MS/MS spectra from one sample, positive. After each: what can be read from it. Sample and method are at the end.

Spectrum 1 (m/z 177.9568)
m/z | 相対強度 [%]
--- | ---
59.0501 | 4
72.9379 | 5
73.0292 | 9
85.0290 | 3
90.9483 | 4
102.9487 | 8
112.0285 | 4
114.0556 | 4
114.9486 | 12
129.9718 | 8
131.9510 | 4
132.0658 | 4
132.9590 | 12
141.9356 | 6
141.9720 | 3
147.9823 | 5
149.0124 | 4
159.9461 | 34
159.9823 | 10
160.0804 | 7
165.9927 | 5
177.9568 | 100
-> Reads as inorganic or metal-containing ion. (p = 0.80). Elutes at 0.2 min.

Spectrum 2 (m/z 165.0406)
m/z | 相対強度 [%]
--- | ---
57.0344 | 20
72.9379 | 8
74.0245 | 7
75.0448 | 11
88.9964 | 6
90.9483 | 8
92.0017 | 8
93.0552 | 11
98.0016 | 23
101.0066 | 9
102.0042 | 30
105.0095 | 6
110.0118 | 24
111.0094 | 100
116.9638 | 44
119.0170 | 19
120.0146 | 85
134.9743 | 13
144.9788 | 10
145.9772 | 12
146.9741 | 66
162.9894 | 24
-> Losses from the precursor: 3 H2O to 111.0094. By mass alone: 93.0552 C3H9O3+, 75.0448 C3H7O2+, 74.0245 C2H4NO2+, 57.0344 C3H5O+. Formula: undetermined. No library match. Elutes at 0.2 min.

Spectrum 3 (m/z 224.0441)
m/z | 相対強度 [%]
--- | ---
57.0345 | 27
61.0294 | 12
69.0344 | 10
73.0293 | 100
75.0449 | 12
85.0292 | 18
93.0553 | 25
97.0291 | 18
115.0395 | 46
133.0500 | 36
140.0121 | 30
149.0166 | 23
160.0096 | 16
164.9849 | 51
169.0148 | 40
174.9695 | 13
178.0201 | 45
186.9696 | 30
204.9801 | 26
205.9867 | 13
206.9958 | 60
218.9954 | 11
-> By mass alone: 115.0395 C5H7O3+, 93.0553 C3H9O3+, 85.0292 C4H5O2+, 75.0449 C3H7O2+, 73.0293 C3H5O2+, 69.0344 C4H5O+, 61.0294 C2H5O2+, 57.0345 C3H5O+. Formula: undetermined. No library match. Elutes at 0.2 min.

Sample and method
Sample origin: Mus musculus
MS platform: Q-Exactive
Study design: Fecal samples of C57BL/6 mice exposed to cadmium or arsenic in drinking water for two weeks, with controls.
Method: nanoLC Q-Exactive positive DDA
Time: 2 weeks exposure
Medium: drinking water
Strain: C57BL/6
Material: feces
Project: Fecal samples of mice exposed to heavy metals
